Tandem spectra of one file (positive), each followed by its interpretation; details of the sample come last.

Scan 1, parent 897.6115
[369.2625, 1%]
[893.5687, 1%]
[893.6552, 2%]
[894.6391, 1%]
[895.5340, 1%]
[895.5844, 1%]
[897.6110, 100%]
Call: Ion formula probably C44H90NaO16+. This ion alone may not settle the call. Eluted at 408 s.

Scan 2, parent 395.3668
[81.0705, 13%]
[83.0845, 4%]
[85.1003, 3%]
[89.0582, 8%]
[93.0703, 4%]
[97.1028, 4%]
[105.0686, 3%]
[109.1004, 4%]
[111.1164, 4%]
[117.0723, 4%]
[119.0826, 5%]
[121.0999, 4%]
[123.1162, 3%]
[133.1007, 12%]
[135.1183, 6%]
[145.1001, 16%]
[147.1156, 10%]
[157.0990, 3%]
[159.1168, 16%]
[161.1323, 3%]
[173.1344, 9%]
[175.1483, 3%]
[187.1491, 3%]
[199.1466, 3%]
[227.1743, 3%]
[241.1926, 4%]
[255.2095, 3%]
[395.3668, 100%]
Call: Ion formula C29H47+; adduct and structure open. A better scan would help confirm this. Eluted at 413 s.

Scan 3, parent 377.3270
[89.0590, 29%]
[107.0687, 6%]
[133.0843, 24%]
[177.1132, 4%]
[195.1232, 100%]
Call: C21H45O5+; most likely C21H44O5 as [M+H]+. No structure assigned. A better scan would help confirm this. Eluted at 403 s.
Possible structures for C21H44O5 [M+H]+ (probability): 28% 2-[2-[2-(2-tridecoxyethoxy)ethoxy]ethoxy]ethanol, CCCCCCCCCCCCCOCCOCCOCCOCCO | 3% 1-[2-[2-[2-(2-pentoxyethoxy)ethoxy]ethoxy]ethoxy]octane, CCCCCCCCOCCOCCOCCOCCOCCCCC | 3% 1-[2-[2-[2-(2-hexoxyethoxy)ethoxy]ethoxy]ethoxy]heptane, CCCCCCCOCCOCCOCCOCCOCCCCCC | 66% other
Fragment ions: m/z 195.1232 C8H19O5+

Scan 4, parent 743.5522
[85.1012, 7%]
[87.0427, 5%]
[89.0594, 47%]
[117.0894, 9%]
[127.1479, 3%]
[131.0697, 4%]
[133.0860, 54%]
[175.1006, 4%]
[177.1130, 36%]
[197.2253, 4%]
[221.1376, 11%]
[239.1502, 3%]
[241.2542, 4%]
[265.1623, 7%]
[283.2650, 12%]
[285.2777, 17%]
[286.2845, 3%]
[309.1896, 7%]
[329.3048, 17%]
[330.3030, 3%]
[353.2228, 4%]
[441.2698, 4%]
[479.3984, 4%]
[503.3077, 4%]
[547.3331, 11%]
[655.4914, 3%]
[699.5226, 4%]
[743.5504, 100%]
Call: C38H79O13+; most likely C38H78O13 as [M+H]+. No structure assigned. Eluted at 419 s.
Possible structures for C38H78O13 [M+H]+ (probability): 46% CCCCCCCCCCCCCCOCCOCCOCCOCCOCCOCCOCCOCCOCCOCCOCCOCCO | 54% other
Fragment ions: m/z 743.5504 C38H79O13+ (precursor) | m/z 699.5226 C36H75O12+ loss of C2H4O | m/z 547.3331 C24H51O13+ | m/z 503.3077 C22H47O12+ | m/z 441.2698 C20H41O10+ | m/z 329.3048 C20H41O3+ | m/z 309.1896 C14H29O7+ | m/z 285.2777 C18H37O2+ | m/z 221.1376 C10H21O5+ | m/z 197.2253 C14H29+ | m/z 133.0860 C6H13O3+ | m/z 131.0697 C6H11O3+ | m/z 127.1479 C9H19+ | m/z 89.0594 C4H9O2+ | m/z 85.1012 C6H13+

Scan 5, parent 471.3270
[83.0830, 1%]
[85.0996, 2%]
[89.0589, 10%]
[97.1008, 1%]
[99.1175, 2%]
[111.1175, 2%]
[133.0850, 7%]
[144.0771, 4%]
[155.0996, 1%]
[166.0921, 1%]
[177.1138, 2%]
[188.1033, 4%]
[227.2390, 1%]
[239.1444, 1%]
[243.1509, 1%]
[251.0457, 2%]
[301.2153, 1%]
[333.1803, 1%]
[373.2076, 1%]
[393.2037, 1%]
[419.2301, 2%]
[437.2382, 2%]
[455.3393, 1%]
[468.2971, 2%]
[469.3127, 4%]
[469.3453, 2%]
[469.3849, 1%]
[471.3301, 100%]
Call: Fragments with one fitting formula: 97.1008 C7H13+, 89.0589 C4H9O2+. Often a marker: 89.0589 (polyethylene glycol unit); isomers are possible. No confident formula. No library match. Eluted at 408 s.

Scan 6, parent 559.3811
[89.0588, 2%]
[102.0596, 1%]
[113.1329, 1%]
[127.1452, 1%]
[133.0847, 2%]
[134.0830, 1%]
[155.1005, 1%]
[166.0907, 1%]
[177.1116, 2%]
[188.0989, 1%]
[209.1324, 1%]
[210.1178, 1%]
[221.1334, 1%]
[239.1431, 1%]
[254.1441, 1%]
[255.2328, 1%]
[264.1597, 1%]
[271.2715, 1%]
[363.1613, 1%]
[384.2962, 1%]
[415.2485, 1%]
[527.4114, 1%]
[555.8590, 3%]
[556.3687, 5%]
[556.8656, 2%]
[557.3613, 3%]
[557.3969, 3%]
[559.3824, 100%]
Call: Ion formula probably C28H56NaO9+. A better scan would help confirm this. Eluted at 407 s.

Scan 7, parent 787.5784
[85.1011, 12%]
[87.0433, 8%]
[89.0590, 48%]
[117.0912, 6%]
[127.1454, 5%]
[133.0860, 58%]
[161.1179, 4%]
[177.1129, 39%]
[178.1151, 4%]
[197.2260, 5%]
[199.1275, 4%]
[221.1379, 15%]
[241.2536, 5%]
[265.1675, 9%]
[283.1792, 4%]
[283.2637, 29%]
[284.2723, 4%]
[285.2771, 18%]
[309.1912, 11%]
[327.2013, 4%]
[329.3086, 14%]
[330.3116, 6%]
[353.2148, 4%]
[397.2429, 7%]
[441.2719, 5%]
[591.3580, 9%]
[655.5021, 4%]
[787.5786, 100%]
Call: C40H83O14+; most likely C40H82O14 as [M+H]+. No structure assigned. Class: Organooxygen compounds. Eluted at 418 s.
Possible structures for C40H82O14 [M+H]+ (probability): 35% CCCCCCCCCCCCCCOCCOCCOCCOCCOCCOCCOCCOCCOCCOCCOCCOCCOCCO | 65% other
Fragment ions: m/z 787.5786 C40H83O14+ (precursor) | m/z 591.3580 C26H55O14+ | m/z 397.2429 C18H37O9+ | m/z 327.2013 C14H31O8+ | m/z 309.1912 C14H29O7+ | m/z 283.2637 C18H35O2+ | m/z 221.1379 C10H21O5+ | m/z 197.2260 C14H29+ | m/z 177.1129 C8H17O4+ | m/z 161.1179 C8H17O3+ | m/z 133.0860 C6H13O3+ | m/z 117.0912 C6H13O2+ | m/z 89.0590 C4H9O2+ | m/z 87.0433 C4H7O2+ | m/z 85.1011 C6H13+

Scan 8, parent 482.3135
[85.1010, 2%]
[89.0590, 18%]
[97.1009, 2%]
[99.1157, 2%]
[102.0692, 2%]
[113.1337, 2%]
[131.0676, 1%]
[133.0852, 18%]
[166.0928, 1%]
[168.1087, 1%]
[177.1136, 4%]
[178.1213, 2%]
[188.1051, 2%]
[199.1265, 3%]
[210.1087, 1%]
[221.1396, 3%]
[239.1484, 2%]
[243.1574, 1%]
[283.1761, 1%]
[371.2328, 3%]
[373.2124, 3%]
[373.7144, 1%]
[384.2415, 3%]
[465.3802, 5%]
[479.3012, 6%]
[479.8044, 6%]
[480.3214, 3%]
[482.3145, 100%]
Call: Fragments with one fitting formula: 97.1009 C7H13+, 89.0590 C4H9O2+, 85.1010 C6H13+. Often a marker: 89.0590 (polyethylene glycol unit); isomers are possible. No confident formula. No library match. Eluted at 409 s.

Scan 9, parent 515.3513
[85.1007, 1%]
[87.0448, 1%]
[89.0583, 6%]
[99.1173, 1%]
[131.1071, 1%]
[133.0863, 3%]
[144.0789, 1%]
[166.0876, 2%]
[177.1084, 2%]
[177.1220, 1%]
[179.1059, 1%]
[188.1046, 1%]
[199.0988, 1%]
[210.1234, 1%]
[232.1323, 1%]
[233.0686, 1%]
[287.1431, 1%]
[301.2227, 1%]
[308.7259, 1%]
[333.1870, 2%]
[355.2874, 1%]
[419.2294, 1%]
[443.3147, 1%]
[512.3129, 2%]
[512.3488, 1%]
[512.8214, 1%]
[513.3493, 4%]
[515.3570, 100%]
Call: Fragments with one fitting formula: 133.0863 C6H13O3+, 131.1071 C7H15O2+, 99.1173 C7H15+, 85.1007 C6H13+. Often a marker: 133.0863 (polyethylene glycol unit); isomers are possible. No confident formula. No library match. Eluted at 406 s.

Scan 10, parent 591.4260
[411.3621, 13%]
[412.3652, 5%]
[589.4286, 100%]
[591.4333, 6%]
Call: Ion formula C35H59O7+; adduct and structure open. A better scan would help confirm this. Much of the strong signal is not assigned to this ion. Eluted at 423 s.

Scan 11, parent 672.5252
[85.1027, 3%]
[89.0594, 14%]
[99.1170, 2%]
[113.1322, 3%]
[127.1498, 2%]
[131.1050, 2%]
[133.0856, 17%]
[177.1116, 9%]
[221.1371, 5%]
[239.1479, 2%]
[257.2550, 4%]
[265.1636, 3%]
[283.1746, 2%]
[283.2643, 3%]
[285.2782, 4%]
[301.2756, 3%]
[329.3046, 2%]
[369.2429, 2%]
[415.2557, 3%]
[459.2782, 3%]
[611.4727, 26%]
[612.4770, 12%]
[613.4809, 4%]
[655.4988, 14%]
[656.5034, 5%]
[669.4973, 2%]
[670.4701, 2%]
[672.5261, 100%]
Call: C34H74NO11+; most likely C34H70O11 as [M+NH4]+. No structure assigned. Eluted at 423 s.
Possible structures for C34H70O11 [M+NH4]+ (probability): 49% CCCCCCCCCCCCCCOCCOCCOCCOCCOCCOCCOCCOCCOCCOCCO | 51% other
Fragment ions: m/z 672.5261 C34H74NO11+ (precursor) | m/z 655.4988 C34H71O11+ loss of NH3 | m/z 611.4727 C32H67O10+ loss of C2H7NO | m/z 459.2782 C20H43O11+ | m/z 369.2429 C24H33O3+ | m/z 329.3046 C20H41O3+ | m/z 285.2782 C18H37O2+ | m/z 283.1746 C12H27O7+ | m/z 265.1636 C12H25O6+ | m/z 239.1479 C10H23O6+ | m/z 221.1371 C10H21O5+ | m/z 177.1116 C8H17O4+ | m/z 133.0856 C6H13O3+ | m/z 113.1322 C8H17+ | m/z 99.1170 C7H15+ | m/z 89.0594 C4H9O2+

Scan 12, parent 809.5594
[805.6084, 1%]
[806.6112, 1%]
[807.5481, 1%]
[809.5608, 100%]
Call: Ion formula probably C40H82NaO14+. This ion alone may not settle the call. Eluted at 412 s.

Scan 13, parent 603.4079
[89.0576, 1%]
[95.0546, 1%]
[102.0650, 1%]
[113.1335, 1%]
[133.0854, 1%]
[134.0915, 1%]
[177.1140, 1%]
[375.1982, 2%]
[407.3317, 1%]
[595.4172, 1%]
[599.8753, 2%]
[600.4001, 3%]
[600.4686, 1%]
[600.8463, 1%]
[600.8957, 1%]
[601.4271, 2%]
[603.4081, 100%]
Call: Ion formula probably C30H60NaO10+. This ion alone may not settle the call. Eluted at 404 s.

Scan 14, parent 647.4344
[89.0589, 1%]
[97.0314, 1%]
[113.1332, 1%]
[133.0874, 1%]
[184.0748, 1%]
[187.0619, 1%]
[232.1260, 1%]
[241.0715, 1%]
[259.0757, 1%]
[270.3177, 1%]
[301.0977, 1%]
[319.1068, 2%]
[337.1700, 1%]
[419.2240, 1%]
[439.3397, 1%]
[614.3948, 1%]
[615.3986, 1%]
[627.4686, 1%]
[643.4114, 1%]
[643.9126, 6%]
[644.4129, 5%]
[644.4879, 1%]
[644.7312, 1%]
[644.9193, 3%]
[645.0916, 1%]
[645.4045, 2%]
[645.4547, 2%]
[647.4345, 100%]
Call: Fragments with one fitting formula: 89.0589 C4H9O2+. Often a marker: 89.0589 (polyethylene glycol unit); isomers are possible. No confident formula. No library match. Eluted at 405 s.

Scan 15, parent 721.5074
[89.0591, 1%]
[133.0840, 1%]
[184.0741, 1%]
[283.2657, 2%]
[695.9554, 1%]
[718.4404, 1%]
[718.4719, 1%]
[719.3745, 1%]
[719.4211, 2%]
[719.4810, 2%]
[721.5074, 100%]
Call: Ion formula probably C36H74NaO12+. This ion alone may not settle the call. Eluted at 409 s.

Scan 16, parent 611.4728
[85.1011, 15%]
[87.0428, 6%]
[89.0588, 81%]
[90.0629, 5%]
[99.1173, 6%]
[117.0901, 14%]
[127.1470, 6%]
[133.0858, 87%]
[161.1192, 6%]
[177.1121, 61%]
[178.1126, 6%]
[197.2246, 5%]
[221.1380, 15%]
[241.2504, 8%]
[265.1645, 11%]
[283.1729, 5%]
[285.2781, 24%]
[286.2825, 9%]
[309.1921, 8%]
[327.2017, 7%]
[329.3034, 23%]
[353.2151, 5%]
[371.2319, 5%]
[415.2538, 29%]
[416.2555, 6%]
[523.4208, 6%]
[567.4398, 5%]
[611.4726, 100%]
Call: [M+H]+ of C32H66O10; probably CCCCCCCCCCCCCCOCCOCCOCCOCCOCCOCCOCCOCCOCCO or a near isomer. Eluted at 422 s.
Possible structures for C32H66O10 [M+H]+ (probability): 72% CCCCCCCCCCCCCCOCCOCCOCCOCCOCCOCCOCCOCCOCCO | 28% other
Fragment ions: m/z 611.4726 C32H67O10+ (precursor) | m/z 523.4208 C28H59O8+ loss of C4H8O2 | m/z 415.2538 C18H39O10+ | m/z 353.2151 C16H33O8+ | m/z 329.3034 C20H41O3+ | m/z 327.2017 C14H31O8+ | m/z 285.2781 C18H37O2+ | m/z 265.1645 C12H25O6+ | m/z 221.1380 C10H21O5+ | m/z 177.1121 C8H17O4+ | m/z 133.0858 C6H13O3+ | m/z 117.0901 C6H13O2+ | m/z 99.1173 C7H15+ | m/z 89.0588 C4H9O2+ | m/z 85.1011 C6H13+

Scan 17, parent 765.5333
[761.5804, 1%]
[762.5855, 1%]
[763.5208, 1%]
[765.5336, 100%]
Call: Ion formula probably C38H78NaO13+. This ion alone may not settle the call. Eluted at 414 s.

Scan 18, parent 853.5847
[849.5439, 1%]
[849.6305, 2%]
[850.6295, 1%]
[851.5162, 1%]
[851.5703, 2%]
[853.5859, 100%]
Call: Ion formula probably C42H86NaO15+. This ion alone may not settle the call. Eluted at 409 s.

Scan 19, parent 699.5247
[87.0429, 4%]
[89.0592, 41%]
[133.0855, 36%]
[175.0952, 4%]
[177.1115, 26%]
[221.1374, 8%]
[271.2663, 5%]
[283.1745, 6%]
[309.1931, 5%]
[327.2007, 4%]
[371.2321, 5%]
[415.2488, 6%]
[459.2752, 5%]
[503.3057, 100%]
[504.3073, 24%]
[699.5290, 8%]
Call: C36H75O12+; most likely C36H74O12 as [M+H]+. No structure assigned. Eluted at 417 s.
Possible structures for C36H74O12 [M+H]+ (probability): 33% CCCCCCCCCCCCCCOCCOCCOCCOCCOCCOCCOCCOCCOCCOCCOCCO | 67% other
Fragment ions: m/z 699.5290 C36H75O12+ (precursor) | m/z 503.3057 C22H47O12+ | m/z 327.2007 C14H31O8+ | m/z 283.1745 C12H27O7+ | m/z 221.1374 C10H21O5+ | m/z 177.1115 C8H17O4+ | m/z 133.0855 C6H13O3+ | m/z 89.0592 C4H9O2+
